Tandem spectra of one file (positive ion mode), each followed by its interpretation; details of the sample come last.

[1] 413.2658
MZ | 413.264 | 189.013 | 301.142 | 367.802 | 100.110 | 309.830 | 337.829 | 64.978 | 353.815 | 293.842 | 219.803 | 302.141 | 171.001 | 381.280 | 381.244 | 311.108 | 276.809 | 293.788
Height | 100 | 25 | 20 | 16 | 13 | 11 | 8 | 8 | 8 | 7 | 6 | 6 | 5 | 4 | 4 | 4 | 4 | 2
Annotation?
Ion formula C24H38NaO4+; adduct and structure open.

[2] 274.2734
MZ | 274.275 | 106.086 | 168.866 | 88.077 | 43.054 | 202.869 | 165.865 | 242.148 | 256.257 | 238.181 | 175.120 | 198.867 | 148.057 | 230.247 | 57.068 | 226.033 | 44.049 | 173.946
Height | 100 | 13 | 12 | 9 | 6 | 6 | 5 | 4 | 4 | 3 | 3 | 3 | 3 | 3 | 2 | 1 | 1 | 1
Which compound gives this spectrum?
Likely formula C16H35NO2 ([M+H]+, ion C16H36NO2+).

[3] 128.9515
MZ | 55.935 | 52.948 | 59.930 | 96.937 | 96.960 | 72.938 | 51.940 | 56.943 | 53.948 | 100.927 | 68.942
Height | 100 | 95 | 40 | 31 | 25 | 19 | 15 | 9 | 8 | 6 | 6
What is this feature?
Reads as inorganic or metal-containing ion.

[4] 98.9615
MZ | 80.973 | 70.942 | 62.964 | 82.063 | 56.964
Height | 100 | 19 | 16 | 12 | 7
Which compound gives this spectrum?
Reads as inorganic or metal-containing ion.

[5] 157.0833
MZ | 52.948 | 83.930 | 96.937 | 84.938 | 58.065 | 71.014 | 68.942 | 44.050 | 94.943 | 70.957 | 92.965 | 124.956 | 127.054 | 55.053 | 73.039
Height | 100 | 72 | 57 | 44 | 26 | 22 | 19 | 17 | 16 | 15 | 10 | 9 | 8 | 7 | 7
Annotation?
Reads as inorganic or metal-containing ion.

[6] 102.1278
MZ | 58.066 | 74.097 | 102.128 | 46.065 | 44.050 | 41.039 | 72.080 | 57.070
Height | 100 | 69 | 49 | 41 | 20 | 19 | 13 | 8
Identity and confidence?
Likely Triethylamine, CCN(CC)CC (C6H15N, [M+H]+). Class: Organonitrogen compounds.
Possible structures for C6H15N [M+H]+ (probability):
- Triethylamine, CCN(CC)CC, p=80%
- other, p=20%
Peak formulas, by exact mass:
- 41.039 C3H5+ loss of C3H11N
- 44.050 C2H6N+ loss of C4H10
- 46.065 C2H8N+ loss of C4H8
- 57.070 C4H9+ loss of C2H7N
- 58.066 C3H8N+ loss of C3H8
- 72.080 C4H10N+ loss of C2H6
- 74.097 C4H12N+ loss of C2H4
- 102.128 C6H16N+ (precursor)

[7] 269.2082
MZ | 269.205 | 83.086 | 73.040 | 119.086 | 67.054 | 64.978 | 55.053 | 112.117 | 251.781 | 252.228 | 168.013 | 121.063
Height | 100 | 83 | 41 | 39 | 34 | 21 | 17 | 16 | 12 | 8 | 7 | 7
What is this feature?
Fragments with one fitting formula: 67.054 C5H7+.

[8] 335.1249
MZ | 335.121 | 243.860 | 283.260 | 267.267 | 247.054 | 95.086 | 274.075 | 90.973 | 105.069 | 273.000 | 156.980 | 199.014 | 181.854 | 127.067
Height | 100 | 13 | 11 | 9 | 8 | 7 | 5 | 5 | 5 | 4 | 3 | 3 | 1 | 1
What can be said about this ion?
Fragments with one fitting formula: 105.069 C8H9+, 95.086 C7H11+.

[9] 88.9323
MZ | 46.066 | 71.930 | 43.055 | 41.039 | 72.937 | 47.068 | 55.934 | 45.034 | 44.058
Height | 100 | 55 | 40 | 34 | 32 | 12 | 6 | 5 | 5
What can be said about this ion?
Reads as iron adduct ion (FeHO2+).

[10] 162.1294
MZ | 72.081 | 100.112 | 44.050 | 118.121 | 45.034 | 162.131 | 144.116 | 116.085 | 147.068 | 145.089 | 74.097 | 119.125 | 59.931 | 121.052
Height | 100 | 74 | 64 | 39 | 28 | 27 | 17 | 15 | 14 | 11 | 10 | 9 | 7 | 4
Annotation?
Fragments with one fitting formula: 100.112 C6H14N+, 44.050 C2H6N+.

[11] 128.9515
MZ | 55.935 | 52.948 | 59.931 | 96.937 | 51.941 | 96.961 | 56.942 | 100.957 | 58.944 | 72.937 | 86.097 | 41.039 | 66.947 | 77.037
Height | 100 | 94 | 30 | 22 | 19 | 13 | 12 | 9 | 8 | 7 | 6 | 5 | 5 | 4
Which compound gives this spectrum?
Reads as inorganic or metal-containing ion.

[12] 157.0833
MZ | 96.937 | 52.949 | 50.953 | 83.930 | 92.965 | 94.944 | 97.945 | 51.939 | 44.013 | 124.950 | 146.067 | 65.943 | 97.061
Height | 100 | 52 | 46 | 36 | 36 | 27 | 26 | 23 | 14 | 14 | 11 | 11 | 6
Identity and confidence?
Reads as inorganic or metal-containing ion.

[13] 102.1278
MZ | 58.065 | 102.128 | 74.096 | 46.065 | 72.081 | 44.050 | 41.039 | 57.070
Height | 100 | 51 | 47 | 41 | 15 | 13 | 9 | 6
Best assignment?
Likely Triethylamine, CCN(CC)CC (C6H15N, [M+H]+). Class: Organonitrogen compounds.
Possible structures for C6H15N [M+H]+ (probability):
- Triethylamine, CCN(CC)CC, p=80%
- other, p=20%
Peak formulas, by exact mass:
- 41.039 C3H5+ loss of C3H11N
- 44.050 C2H6N+ loss of C4H10
- 46.065 C2H8N+ loss of C4H8
- 57.070 C4H9+ loss of C2H7N
- 58.065 C3H8N+ loss of C3H8
- 72.081 C4H10N+ loss of C2H6
- 74.096 C4H12N+ loss of C2H4
- 102.128 C6H16N+ (precursor)

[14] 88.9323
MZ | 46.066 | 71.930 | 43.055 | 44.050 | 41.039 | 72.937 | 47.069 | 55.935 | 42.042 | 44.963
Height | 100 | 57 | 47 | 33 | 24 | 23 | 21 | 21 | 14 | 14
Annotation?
Reads as iron adduct ion (FeHO2+).

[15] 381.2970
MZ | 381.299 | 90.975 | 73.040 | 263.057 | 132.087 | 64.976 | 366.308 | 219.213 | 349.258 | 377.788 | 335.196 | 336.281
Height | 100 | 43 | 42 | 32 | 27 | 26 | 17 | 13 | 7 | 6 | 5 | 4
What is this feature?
Tentative composition C21H42NaO4+. Much of the strong signal is not assigned to this ion.

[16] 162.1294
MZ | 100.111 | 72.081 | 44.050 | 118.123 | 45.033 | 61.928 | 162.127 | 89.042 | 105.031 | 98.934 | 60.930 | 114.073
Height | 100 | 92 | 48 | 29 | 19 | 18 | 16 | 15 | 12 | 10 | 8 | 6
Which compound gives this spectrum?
Fragments with one fitting formula: 100.111 C6H14N+, 72.081 C4H10N+, 44.050 C2H6N+.

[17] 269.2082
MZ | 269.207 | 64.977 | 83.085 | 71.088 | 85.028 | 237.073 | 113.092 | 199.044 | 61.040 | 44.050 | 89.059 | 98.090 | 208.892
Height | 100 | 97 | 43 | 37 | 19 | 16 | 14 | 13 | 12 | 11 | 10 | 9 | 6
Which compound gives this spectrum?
Fragments with one fitting formula: 89.059 C4H9O2+, 44.050 C2H6N+.

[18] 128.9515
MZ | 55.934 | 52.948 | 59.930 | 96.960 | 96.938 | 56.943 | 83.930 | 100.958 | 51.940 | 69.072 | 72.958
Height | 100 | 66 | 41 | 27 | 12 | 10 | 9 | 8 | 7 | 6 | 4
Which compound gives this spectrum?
Reads as inorganic or metal-containing ion.

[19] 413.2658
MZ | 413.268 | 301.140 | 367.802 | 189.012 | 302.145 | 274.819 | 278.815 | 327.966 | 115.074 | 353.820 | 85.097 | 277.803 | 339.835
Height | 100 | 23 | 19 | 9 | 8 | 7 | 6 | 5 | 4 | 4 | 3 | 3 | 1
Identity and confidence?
[M+Na]+ of C24H38O4; a weak lead is Diisooctyl phthalate, CC(C)CCCCCOC(=O)c1ccccc1C(=O)OCCCCCC(C)C or something close to it.

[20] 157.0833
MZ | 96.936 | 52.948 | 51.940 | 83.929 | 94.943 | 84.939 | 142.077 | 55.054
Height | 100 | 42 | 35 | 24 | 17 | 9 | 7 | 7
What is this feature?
Reads as inorganic or metal-containing ion.

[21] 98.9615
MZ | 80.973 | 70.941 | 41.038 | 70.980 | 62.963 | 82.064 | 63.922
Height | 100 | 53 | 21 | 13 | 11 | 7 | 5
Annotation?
Reads as inorganic or metal-containing ion.

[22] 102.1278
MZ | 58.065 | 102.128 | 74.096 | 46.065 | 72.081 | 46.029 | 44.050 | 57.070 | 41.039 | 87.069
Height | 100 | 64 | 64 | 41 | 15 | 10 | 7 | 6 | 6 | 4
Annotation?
Likely Triethylamine, CCN(CC)CC (C6H15N, [M+H]+). Class: Organonitrogen compounds.
Possible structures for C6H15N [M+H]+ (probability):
- Triethylamine, CCN(CC)CC, p=80%
- other, p=20%
Peak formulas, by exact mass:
- 41.039 C3H5+ loss of C3H11N
- 44.050 C2H6N+ loss of C4H10
- 46.065 C2H8N+ loss of C4H8
- 57.070 C4H9+ loss of C2H7N
- 58.065 C3H8N+ loss of C3H8
- 72.081 C4H10N+ loss of C2H6
- 74.096 C4H12N+ loss of C2H4
- 102.128 C6H16N+ (precursor)

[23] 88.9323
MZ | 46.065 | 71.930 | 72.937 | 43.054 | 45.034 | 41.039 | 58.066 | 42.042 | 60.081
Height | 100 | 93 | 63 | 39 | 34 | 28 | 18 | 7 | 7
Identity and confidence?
Reads as iron adduct ion (FeHO2+).

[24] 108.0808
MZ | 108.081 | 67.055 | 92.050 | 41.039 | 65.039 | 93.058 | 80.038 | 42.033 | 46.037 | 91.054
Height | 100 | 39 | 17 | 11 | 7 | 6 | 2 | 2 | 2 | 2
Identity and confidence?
Tentative composition C7H10N+. This spectrum alone may not be enough to confirm it.

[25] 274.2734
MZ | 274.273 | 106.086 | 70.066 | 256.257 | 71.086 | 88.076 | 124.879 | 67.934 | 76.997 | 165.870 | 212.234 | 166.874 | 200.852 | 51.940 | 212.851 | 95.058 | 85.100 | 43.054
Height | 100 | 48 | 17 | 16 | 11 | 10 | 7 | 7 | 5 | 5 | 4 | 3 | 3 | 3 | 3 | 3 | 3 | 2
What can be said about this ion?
Likely formula C16H35NO2 ([M+H]+, ion C16H36NO2+).
Possible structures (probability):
- Lauryldiethanolamine, CCCCCCCCCCCCN(CCO)CCO as [M+H]+, p=29%
- Palmitic acid, CCCCCCCCCCCCCCCC(=O)O as [M+NH4]+, p=9%
- other, p=62%
Peak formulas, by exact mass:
- 43.054 C3H7+
- 70.066 C4H8N+
- 71.086 C5H11+
- 85.100 C6H13+ loss of C10H23NO2
- 88.076 C4H10NO+ loss of C12H26O
- 106.086 C4H12NO2+ loss of C12H24
- 274.273 C16H36NO2+ (precursor)

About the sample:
Species: Homo sapiens
Instrument: 6545 Q-TOF LC/MS
Study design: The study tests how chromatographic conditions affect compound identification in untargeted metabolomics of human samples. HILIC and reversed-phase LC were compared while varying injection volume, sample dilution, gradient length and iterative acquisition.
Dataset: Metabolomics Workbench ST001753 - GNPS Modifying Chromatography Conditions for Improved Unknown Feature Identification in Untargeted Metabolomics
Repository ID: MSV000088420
